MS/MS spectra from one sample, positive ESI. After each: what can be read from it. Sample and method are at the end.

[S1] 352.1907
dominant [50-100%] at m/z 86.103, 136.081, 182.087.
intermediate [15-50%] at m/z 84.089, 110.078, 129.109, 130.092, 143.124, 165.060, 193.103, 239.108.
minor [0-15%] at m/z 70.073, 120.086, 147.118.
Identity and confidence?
Composition C17H26N3O5+; not identified further. This scan alone may not settle the call. Some main peaks are unassigned, so the spectrum may be mixed. Elutes at 2.9 min.

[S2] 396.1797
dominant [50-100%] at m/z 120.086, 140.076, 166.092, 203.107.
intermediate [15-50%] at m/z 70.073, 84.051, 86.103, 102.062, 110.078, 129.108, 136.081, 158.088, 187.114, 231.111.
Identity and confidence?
C18H26N3O7+; most likely C18H25N3O7 as [M+H]+. No structure assigned. Elutes at 2.8 min.

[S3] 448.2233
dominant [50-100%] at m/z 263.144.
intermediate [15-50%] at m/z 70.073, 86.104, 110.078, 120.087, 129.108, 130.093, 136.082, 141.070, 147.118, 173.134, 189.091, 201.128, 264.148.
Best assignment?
By mass alone: 173.134 C13H17+, 147.118 C11H15+. No confident formula. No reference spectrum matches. Elutes at 3.1 min.

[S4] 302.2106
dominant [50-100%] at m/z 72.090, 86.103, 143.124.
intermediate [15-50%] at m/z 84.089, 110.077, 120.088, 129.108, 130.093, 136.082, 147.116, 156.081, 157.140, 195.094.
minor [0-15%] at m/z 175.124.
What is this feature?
Best ion formula, uncertain: C14H28N3O4+. Some main peaks are unassigned, so the spectrum may be mixed. Elutes at 3.0 min.

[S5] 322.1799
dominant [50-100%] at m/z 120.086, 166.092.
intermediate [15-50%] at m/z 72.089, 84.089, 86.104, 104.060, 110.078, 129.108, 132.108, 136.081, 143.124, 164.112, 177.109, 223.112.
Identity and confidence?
Best ion formula, uncertain: C16H24N3O4+. This scan alone may not settle the call. Some main peaks are unassigned, so the spectrum may be mixed. Elutes at 3.2 min.

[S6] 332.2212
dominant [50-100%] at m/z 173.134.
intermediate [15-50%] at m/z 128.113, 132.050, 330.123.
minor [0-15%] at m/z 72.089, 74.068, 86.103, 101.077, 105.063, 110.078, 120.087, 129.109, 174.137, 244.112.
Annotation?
Best ion formula, uncertain: C15H30N3O5+. This scan alone may not settle the call. Elutes at 2.9 min.

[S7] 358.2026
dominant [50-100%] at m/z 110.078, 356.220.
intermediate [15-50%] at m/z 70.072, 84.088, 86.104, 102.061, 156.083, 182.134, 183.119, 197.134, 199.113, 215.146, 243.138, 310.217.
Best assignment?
Best ion formula, uncertain: C16H28N3O6+. This scan alone may not settle the call. Some main peaks are unassigned, so the spectrum may be mixed. Elutes at 2.8 min.

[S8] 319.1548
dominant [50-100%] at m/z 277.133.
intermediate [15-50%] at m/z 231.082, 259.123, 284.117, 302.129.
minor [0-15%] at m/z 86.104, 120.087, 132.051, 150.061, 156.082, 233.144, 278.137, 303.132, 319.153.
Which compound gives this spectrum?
Best ion formula, uncertain: C14H19N6O3+. This scan alone may not settle the call. Elutes at 2.9 min.
Peak formulas, by exact mass: m/z 319.153 C14H19N6O3+ (precursor) | m/z 302.129 C14H16N5O3+ (loss of NH3) | m/z 284.117 C14H14N5O2+ (loss of H2O + NH3) | m/z 277.133 C13H17N4O3+ (loss of CH2N2) | m/z 259.123 C13H15N4O2+ (loss of CH4N2O) | m/z 156.082 C11H10N+ (loss of C3H9N5O3)

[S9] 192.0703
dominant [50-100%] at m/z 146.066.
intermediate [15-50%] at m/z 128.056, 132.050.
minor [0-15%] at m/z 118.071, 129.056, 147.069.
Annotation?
Mass differences fit CH2O2 to 146.066, C2H4O2 to 132.050. No confident formula. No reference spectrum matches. Elutes at 3.0 min.

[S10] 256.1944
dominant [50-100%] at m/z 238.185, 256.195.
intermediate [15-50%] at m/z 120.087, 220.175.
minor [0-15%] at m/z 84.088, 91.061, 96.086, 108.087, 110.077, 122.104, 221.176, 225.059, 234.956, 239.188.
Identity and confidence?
Mass differences fit H2O to 238.185, 2 H2O to 220.175. No confident formula. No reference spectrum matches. Elutes at 3.0 min.

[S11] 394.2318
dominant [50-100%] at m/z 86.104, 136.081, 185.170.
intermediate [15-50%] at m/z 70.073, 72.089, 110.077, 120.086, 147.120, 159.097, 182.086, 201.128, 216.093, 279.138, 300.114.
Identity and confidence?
Best ion formula, uncertain: C20H32N3O5+. This scan alone may not settle the call. Elutes at 3.2 min.

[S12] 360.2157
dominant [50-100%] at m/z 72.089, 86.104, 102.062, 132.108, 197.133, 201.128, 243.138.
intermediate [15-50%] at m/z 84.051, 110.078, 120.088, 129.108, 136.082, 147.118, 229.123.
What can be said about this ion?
C16H30N3O6+; most likely C16H29N3O6 as [M+H]+. No structure assigned. Elutes at 3.1 min.

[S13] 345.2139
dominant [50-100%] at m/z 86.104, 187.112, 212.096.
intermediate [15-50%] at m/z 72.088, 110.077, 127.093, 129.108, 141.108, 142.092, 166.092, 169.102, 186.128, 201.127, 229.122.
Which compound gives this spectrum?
C15H29N4O5+; most likely C15H28N4O5 as [M+H]+. No structure assigned. Some main peaks are unassigned, so the spectrum may be mixed. Elutes at 3.0 min.

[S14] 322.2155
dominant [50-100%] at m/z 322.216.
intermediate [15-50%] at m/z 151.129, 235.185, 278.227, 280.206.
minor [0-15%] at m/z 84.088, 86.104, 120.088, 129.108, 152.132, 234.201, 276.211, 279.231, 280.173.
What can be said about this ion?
Mass differences fit C2H2O to 280.206, CO2 to 278.227, CH2O2 to 276.211. No confident formula. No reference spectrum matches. Elutes at 2.8 min.

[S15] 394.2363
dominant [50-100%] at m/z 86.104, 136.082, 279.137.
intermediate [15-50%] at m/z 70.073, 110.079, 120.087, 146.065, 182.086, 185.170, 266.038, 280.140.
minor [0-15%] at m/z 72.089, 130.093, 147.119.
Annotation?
Best ion formula, uncertain: C20H32N3O5+. This scan alone may not settle the call. Some main peaks are unassigned, so the spectrum may be mixed. Elutes at 3.1 min.

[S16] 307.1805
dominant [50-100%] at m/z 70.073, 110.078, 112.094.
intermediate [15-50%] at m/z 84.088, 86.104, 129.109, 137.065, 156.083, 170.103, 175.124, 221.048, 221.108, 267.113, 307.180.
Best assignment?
By mass alone: 156.083 C11H10N+. No confident formula. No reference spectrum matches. Elutes at 2.9 min.

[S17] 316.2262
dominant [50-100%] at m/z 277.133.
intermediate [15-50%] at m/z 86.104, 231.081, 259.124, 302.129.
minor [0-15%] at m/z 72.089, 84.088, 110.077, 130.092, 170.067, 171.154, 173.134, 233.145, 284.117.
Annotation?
Best ion formula, uncertain: C15H30N3O4+. This scan alone may not settle the call. Some main peaks are unassigned, so the spectrum may be mixed. Elutes at 2.8 min.

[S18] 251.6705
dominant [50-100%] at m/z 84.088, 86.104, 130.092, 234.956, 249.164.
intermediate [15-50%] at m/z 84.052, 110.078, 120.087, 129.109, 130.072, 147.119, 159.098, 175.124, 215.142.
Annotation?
No confident formula. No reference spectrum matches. Elutes at 2.8 min.

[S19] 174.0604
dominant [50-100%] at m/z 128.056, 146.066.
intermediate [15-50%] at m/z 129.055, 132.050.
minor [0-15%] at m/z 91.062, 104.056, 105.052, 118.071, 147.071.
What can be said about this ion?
Best ion formula, uncertain: C7H12NO2S+. Another ion of the same compound would help confirm this. Elutes at 3.1 min.

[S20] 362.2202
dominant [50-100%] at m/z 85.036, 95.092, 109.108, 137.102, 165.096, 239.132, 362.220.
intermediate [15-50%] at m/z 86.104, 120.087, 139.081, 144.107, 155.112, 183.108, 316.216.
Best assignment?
Best ion formula, uncertain: C17H32NO7+. Some main peaks are unassigned, so the spectrum may be mixed. Elutes at 3.0 min.

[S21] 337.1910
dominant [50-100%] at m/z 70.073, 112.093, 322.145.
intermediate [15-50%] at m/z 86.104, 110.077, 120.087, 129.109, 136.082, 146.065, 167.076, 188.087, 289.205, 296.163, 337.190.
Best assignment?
No confident formula. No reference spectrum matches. Elutes at 3.0 min.

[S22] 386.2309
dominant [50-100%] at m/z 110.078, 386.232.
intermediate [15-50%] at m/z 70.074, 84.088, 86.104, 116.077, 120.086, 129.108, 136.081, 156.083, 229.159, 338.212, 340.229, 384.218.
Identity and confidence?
Best ion formula, uncertain: C18H32N3O6+. This scan alone may not settle the call. Elutes at 2.8 min.

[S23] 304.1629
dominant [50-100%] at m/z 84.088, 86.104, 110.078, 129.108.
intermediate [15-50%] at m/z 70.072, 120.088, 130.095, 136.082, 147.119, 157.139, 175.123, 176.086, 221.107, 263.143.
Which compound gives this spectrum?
No confident formula. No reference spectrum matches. Elutes at 2.9 min.

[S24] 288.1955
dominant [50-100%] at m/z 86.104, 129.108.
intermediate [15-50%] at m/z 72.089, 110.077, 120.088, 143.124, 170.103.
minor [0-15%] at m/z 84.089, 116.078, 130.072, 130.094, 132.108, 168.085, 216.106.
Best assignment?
C13H26N3O4+; most likely C13H25N3O4 as [M+H]+. No structure assigned. Some main peaks are unassigned, so the spectrum may be mixed. Elutes at 2.9 min.

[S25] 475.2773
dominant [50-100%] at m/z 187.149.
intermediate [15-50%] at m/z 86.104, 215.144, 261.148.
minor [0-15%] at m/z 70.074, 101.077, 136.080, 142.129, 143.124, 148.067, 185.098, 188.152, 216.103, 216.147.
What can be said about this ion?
C21H39N4O8+; most likely C21H38N4O8 as [M+H]+. No structure assigned. This scan alone may not settle the call. Elutes at 3.0 min.
Peak formulas, by exact mass: m/z 216.103 C13H14NO2+ | m/z 215.144 C15H19O+ | m/z 187.149 C14H19+ | m/z 185.098 C13H13O+

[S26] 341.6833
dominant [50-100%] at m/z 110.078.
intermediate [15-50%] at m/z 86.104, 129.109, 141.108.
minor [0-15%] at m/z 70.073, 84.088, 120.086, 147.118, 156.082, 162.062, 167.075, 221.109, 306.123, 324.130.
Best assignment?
No confident formula. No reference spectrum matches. Elutes at 2.9 min.

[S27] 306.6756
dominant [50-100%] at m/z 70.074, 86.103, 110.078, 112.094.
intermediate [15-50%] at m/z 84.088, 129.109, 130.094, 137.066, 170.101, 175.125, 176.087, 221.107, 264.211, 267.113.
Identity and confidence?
No confident formula. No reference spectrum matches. Elutes at 2.9 min.

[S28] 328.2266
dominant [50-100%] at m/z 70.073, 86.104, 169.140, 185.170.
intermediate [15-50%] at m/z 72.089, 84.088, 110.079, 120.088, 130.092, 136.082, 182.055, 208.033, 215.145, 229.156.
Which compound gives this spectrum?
Best ion formula, uncertain: C16H30N3O4+. This scan alone may not settle the call. Some main peaks are unassigned, so the spectrum may be mixed. Elutes at 3.1 min.

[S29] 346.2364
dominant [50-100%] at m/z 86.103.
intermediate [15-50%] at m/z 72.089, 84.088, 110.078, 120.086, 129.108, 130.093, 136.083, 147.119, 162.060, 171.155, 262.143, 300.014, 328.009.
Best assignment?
Best ion formula, uncertain: C16H32N3O5+. This scan alone may not settle the call. Some main peaks are unassigned, so the spectrum may be mixed. Elutes at 2.8 min.

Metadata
Species: Mus musculus
MS platform: impact
Preparation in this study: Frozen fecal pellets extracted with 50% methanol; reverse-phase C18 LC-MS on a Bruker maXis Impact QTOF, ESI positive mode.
Health: Chagas disease (infected)
Infection phase: post
Latitude and longitude as deposited: 32.84 N, 117.26 W
Extract: 50% methanol
Time: day 7 post-infection
Treatment: Trypanosoma cruzi infection (CL+Luc)
Method: LC-MS C18 positive ESI, maXis Impact
Material: feces
MassIVE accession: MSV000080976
